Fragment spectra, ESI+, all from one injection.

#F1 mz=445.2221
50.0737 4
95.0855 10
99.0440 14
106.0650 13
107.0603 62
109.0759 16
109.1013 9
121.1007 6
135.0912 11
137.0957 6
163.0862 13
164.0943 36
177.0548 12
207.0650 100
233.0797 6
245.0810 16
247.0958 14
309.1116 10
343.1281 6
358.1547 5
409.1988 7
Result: Fragments with one fitting formula: 163.0862 C9H11N2O+, 137.0957 C9H13O+, 135.0912 C8H11N2+, 121.1007 C9H13+, 109.1013 C8H13+, 109.0759 C6H9N2+, 107.0603 C6H7N2+, 106.0650 C7H8N+, 99.0440 C5H7O2+, 95.0855 C7H11+. Formula: undetermined. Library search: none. RT = 412 s

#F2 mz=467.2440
130.0651 10 C9H8N+
132.0807 100 C9H10N+
159.0916 26 C10H11N2+
187.0864 73 C11H11N2O+
291.1486 2
308.1754 3
318.1599 11 C20H20N3O+
346.1548 11 C21H20N3O2+
Result: Tentatively Cc1ccc(NC(=O)C(Cc2c[nH]c3ccccc23)NC(=O)C2Cc3ccccc3CN2)cc1C or a related isomer (C29H30N4O2, [M+H]+). Confidence 0.53. RT = 413 s.
Possible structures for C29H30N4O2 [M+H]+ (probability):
  CCc1ccc(NC(=O)C(Cc2c[nH]c3ccccc23)NC(=O)C2Cc3ccccc3CN2)cc1, p=0.30
  Cc1ccc(NC(=O)C(Cc2c[nH]c3ccccc23)NC(=O)C2Cc3ccccc3CN2)cc1C, p=0.08
  Cc1cc(C)cc(NC(=O)C(Cc2c[nH]c3ccccc23)NC(=O)C2Cc3ccccc3CN2)c1, p=0.05
  not listed, p=0.57

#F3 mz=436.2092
79.9847 1
99.0339 1
145.0493 1 C6H9O4+
176.1043 18 C9H15NNaO+
232.1307 3 C12H19NNaO2+
234.1468 2 C12H21NNaO2+
253.0833 4 C14H14NaO3+
281.0785 5 C15H14NaO4+
380.0865 4
390.1465 1
395.1102 17
436.2092 100 C24H31NNaO5+ (precursor)
Result: [M+Na]+ of C24H31NO5; probably CCc1cc(=O)oc2c(C)c(OC(C)C(=O)N3CCC4(O)CCCCC4C3)ccc12 or a near isomer. Likely class: Coumarins and derivatives. Another ion of the same compound would help confirm this. Confidence 0.85. RT = 415 s

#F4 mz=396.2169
56.0500 6 C3H6N+
79.0545 3
83.0133 2
84.8904 2
93.0697 13 C7H9+
95.0854 5 C7H11+
106.1157 3
120.0930 3
121.1012 31 C9H13+
122.0961 3
132.0800 2
136.1119 22 C9H14N+
137.1198 44
138.1276 100 C9H16N+
164.1432 23 C11H18N+
165.1506 5
175.0754 3
178.1222 6 C11H16NO+
192.1375 7 C12H18NO+
193.1459 79 C12H19NO+•
203.1055 3
205.0857 15 C12H13O3+
231.1014 27 C14H15O3+
243.0658 3
276.1216 14
343.1431 2
381.0896 21
396.2164 20 C24H30NO4+ (precursor)
Result: Tentatively CCc1cc(=O)oc2c(C)c(OC(C)C(=O)N3CCC4(O)CCCCC4C3)ccc12 (C24H31NO5, [M+H-H2O]+). Confidence 0.54. RT = 415 s.
Possible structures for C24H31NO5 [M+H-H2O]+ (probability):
  CCc1cc(=O)oc2c(C)c(OC(C)C(=O)N3CCC4(O)CCCCC4C3)ccc12, p=0.54
  Cc1c(C)c2ccc(OC(C)C(=O)N3CCC4(O)CCCCC4C3)c(C)c2oc1=O, p=0.16
  CCc1cc(=O)oc2cc(C)cc(OC(C)C(=O)N3CCC4(O)CCCCC4C3)c12, p=0.10
  not listed, p=0.20

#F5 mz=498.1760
82.0653 45 C5H8N+
84.0809 2 C5H10N+
96.0808 1
99.0439 2 C5H7O2+
112.0756 2 C6H10NO+
128.0705 42 C6H10NO2+
141.0784 1
142.0862 31 C7H12NO2+
167.0702 3 C9H11O3+
170.0813 8 C8H12NO3+
178.0625 2
295.0596 1
297.0754 3 C17H13O5+
300.0989 1
306.0504 1
313.0709 2
328.0944 2
329.1011 5 C18H17O6+
341.1020 4 C19H17O6+
369.0980 2
434.1250 1
452.1741 1
464.1314 1
465.1416 2
468.1305 2
483.1544 1
498.1755 100 C26H28NO9+ (precursor)
Result: Tentatively COc1cc(C=C2Oc3cc(OCC(=O)N4CCC(C(=O)O)CC4)ccc3C2=O)cc(OC)c1OC or a related isomer (C26H27NO9, [M+H]+). Confidence 0.51. RT = 424 s.
Possible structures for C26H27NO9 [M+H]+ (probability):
  COc1cc(C=C2Oc3cc(OCC(=O)N4CCC(C(=O)O)CC4)ccc3C2=O)cc(OC)c1OC, p=0.31
  COc1cc(OC)c(OC)cc1C=C1Oc2cc(OCC(=O)N3CCC(C(=O)O)CC3)ccc2C1=O, p=0.26
  COc1ccc(C=C2Oc3cc(OCC(=O)N4CCC(C(=O)O)CC4)ccc3C2=O)c(OC)c1OC, p=0.11
  not listed, p=0.32

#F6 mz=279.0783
60.0675 5
80.9478 7
149.0239 7 C8H5O3+
154.0762 5
155.0259 5 C8H8ClO+
157.0413 15 C8H10ClO+
169.0417 9 C9H10ClO+
169.1010 21 C13H13+
171.0809 10 C12H11O+
179.0865 7
193.0401 8
197.0959 36 C14H13O+
198.1031 11 C14H14O+•
207.0573 26 C12H12ClO+
209.0732 5 C12H14ClO+
211.0756 10 C14H11O2+
215.1058 9 C14H15O2+
225.0902 12 C15H13O2+
226.0976 11
233.0729 19 C14H14ClO+
243.0568 8 C15H12ClO+
253.0299 6
279.0766 100 C15H16ClO3+ (precursor)
Result: Tentative composition C15H16ClO3+. Confidence 0.76. RT = 425 s

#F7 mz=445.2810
70.0654 97 C4H8N+
72.0808 2
112.0756 59 C6H10NO+
121.0647 76 C8H9O+
138.0912 18 C8H12NO+
183.1490 27 C10H19N2O+
190.1223 3
211.1439 32 C11H19N2O2+
237.1595 24 C13H21N2O2+
280.2018 12 C15H26N3O2+
308.1967 12 C16H26N3O3+
348.2280 28 C19H30N3O3+
445.2804 100 C24H37N4O4+ (precursor)
Result: [M+H]+ of C24H36N4O4; probably COc1ccccc1CNC(=O)C(NC(=O)C1CCN(C(=O)C2CCCN2)CC1)C(C)C or a near isomer. Likely class: Carboxylic acids and derivatives. Confidence 0.88. RT = 427 s.
Possible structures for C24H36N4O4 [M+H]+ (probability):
  COc1ccccc1CNC(=O)C(NC(=O)C1CCN(C(=O)C2CCCN2)CC1)C(C)C, p=0.35
  not listed, p=0.65

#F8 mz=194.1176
58.0656 17 C3H8N+
59.0733 2
107.0488 5 C7H7O+
135.0439 65 C8H7O2+
194.1174 100 C11H16NO2+ (precursor)
Result: Tentatively (4-carboxyphenyl)methyl-trimethylazanium, C[N+](C)(C)Cc1ccc(C(=O)O)cc1 or a related isomer (C11H16NO2, [M]+). Confidence 0.52. RT = 428 s.
Possible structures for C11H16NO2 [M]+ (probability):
  (4-carboxyphenyl)methyl-trimethylazanium, C[N+](C)(C)Cc1ccc(C(=O)O)cc1, p=0.39
  (3-carboxyphenyl)methyl-trimethylazanium, C[N+](C)(C)Cc1cccc(C(=O)O)c1, p=0.06
  not listed, p=0.55

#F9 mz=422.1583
120.0807 100 C8H10N+
131.0855 3
146.0963 29 C10H12N+
159.0679 2
166.0864 9 C9H12NO2+
173.0958 4 C12H13O+
174.0912 45 C11H12NO+
175.0947 35
192.1022 6 C11H14NO2+
201.0906 19 C13H13O2+
203.0700 13 C12H11O3+
229.0859 86 C14H13O3+
376.1543 28 C23H22NO4+
422.1593 8 C24H24NO6+ (precursor)
Result: [M+H]+ of C24H23NO6; probably CC(Oc1ccc2c3c(c(=O)oc2c1)CCC3)C(=O)NC(Cc1ccccc1)C(=O)O or a near isomer. Confidence 0.90. RT = 433 s.
Possible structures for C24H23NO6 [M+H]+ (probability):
  CC(Oc1ccc2c3c(c(=O)oc2c1)CCC3)C(=O)NC(Cc1ccccc1)C(=O)O, p=0.31
  not listed, p=0.69

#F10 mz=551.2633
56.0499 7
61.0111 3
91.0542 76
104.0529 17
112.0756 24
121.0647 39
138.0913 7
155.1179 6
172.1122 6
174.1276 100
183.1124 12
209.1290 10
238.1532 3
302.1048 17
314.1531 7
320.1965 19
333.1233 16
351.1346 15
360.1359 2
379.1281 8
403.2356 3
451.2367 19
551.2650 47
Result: Fragments with one fitting formula: 174.1276 C12H16N+, 172.1122 C12H14N+, 155.1179 C8H15N2O+, 138.0913 C8H12NO+, 121.0647 C8H9O+, 112.0756 C6H10NO+, 91.0542 C7H7+. Formula: undetermined. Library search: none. RT = 435 s

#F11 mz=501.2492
67.0545 3
85.0648 15 C5H9O+
102.0912 72 C5H12NO+
271.0861 5 C18H11N2O+
273.1019 100 C18H13N2O+
301.0965 12 C19H13N2O2+
372.1708 28 C23H22N3O2+
Result: [M+H]+ of C29H32N4O4; probably CC(C)C(NC(=O)C1Cc2c([nH]c3ccccc23)C2c3ccccc3C(=O)N12)C(=O)NCC1CCCO1 or a near isomer. Confidence 0.85. RT = 436 s.
Possible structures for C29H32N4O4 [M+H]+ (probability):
  CC(C)C(NC(=O)C1Cc2c([nH]c3ccccc23)C2c3ccccc3C(=O)N12)C(=O)NCC1CCCO1, p=0.85
  not listed, p=0.15

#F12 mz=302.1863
57.0703 4
61.0292 3
73.9535 4
83.0492 6 C5H7O+
107.0600 4 C6H7N2+
108.0682 6
119.0603 14 C7H7N2+
135.0551 4
147.0553 56 C8H7N2O+
163.1228 100 C10H15N2+
169.0360 4
179.0447 5
189.1020 18 C11H13N2O+
206.1291 5 C11H16N3O+
211.0443 6
217.0971 27 C12H13N2O2+
234.1232 5 C12H16N3O2+
238.9005 4
246.1863 4
275.1166 8
302.1861 28 C17H24N3O2+ (precursor)
Result: C17H24N3O2+; most likely C17H23N3O2 as [M+H]+. No structure assigned. Confidence 0.79. RT = 436 s

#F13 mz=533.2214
56.0494 2
67.0545 2
85.0648 19 C5H9O+
99.1021 2
102.0913 82 C5H12NO+
112.1205 2
144.0807 3
173.1315 3
225.2273 2
273.0758 3
273.1020 100
301.0960 4
356.1372 14
404.1431 20 C23H22N3O2S+
424.9286 3
488.7657 3
Result: [M+H]+ of C29H32N4O4S; probably CSCCC(NC(=O)C1Cc2c([nH]c3ccccc23)C2c3ccccc3C(=O)N12)C(=O)NCC1CCCO1 or a near isomer. Confidence 0.90. RT = 437 s.
Possible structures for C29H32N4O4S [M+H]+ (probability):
  CSCCC(NC(=O)C1Cc2c([nH]c3ccccc23)C2c3ccccc3C(=O)N12)C(=O)NCC1CCCO1, p=0.90
  not listed, p=0.10

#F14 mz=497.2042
131.0345 1
168.0423 2 C9H7NNaO+
211.0840 18 C11H12N2NaO+
212.0918 16 C10H14NO4+
240.0868 1
254.1022 6 C12H16NO5+
286.0923 1
442.1495 22 C24H23N2NaO5+•
497.2041 100 C28H30N2NaO5+ (precursor)
Result: Tentatively C=C(C)COc1ccc2c(C)c(CCC(=O)N3CC4CC(C3)c3cccc(=O)n3C4)c(=O)oc2c1 (C28H30N2O5, [M+Na]+). Another ion of the same compound would help confirm this. Confidence 0.59. RT = 439 s

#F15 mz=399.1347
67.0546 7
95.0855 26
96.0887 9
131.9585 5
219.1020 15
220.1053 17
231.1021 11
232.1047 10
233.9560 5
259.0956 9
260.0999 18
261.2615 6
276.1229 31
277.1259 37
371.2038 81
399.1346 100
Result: Fragments with one fitting formula: 95.0855 C7H11+, 67.0546 C5H7+. Formula: undetermined. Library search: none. RT = 440 s

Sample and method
Acquired on: Q Exactive
Preparation in this study: Natural product library mixture, with and without UV exposure, analysed by LC-MS on a Q Exactive.
Study design: A mixture of natural products from an NIH library was exposed to UV light and compared with the unexposed mixture. Acetonitrile solvent blanks were run alongside. The aim is to track photochemical transformation of the compounds.
Material: natural products mixture
Treatment: no UV (control)
Study: NIH Natural products mixture exposed to UV light
Keywords: Natural Products
Accession: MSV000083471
